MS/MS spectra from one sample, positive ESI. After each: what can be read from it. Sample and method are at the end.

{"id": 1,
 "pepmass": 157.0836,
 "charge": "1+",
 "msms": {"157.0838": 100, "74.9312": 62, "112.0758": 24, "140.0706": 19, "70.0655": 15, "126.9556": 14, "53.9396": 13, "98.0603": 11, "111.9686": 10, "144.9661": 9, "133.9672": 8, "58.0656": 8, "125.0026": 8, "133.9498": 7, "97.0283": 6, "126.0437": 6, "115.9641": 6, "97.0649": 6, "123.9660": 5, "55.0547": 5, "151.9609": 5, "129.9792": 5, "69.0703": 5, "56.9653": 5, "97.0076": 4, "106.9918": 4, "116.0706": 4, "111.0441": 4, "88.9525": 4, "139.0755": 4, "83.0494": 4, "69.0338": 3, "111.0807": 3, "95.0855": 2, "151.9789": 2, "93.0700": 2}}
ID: Low-mass fragments fit 116.0706 C5H10NO2+, 112.0758 C6H10NO+, 98.0603 C5H8NO+, 83.0494 C5H7O+. Formula: undetermined. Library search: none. tR 0.6 min.

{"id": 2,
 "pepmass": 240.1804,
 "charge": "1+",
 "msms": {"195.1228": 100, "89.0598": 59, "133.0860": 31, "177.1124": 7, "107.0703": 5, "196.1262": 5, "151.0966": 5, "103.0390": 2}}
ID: [M+NH4]+ of C10H22O5, probably 3,6,9,12-Tetraoxatetradecan-1-ol, CCOCCOCCOCCOCCO. tR 0.5 min.
Annotated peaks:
  m/z 195.1228 C8H19O5+ (loss of C2H7N)
  m/z 177.1124 C8H17O4+ (loss of C2H9NO)
  m/z 151.0966 C6H15O4+ (piece *OCCOCCOCCO)
  m/z 107.0703 C4H11O3+ (piece *OCCOCCO)
  m/z 89.0598 C4H9O2+ (loss of C6H17NO3)
Chance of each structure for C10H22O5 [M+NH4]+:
  3,6,9,12-Tetraoxatetradecan-1-ol, CCOCCOCCOCCOCCO 73%
  not listed 27%

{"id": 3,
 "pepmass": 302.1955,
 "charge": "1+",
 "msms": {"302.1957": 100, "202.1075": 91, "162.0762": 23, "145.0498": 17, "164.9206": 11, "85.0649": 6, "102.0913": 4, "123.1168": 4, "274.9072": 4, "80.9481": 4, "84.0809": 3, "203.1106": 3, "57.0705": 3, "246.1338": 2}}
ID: [M+H]+ of C15H27NO5, probably CC1(C)CC(O)CC(C)(C)N1CCOC(=O)CCC(=O)O. tR 0.4 min.
Annotated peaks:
  m/z 302.1957 C15H28NO5+ (precursor)
  m/z 202.1075 C9H16NO4+ (loss of C6H12O)
  m/z 162.0762 C6H12NO4+ (loss of C9H16O)
  m/z 145.0498 C6H9O4+ (piece *CCOC(=O)CCC(=O)O)
  m/z 123.1168 C9H15+ (loss of C6H13NO5)
  m/z 102.0913 C5H12NO+
  m/z 85.0649 C5H9O+
Chance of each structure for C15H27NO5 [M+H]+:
  CC1(C)CC(O)CC(C)(C)N1CCOC(=O)CCC(=O)O 73%
  not listed 27%

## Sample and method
Source given for the study: environmental samples
MS platform: Q Exactive
Study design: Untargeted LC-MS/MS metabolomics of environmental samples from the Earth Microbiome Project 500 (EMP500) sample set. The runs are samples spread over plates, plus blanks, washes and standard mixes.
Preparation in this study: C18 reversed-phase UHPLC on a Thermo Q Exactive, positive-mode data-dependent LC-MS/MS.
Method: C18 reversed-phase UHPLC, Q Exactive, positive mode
Study: EMP 500 Metabolomics
Tags: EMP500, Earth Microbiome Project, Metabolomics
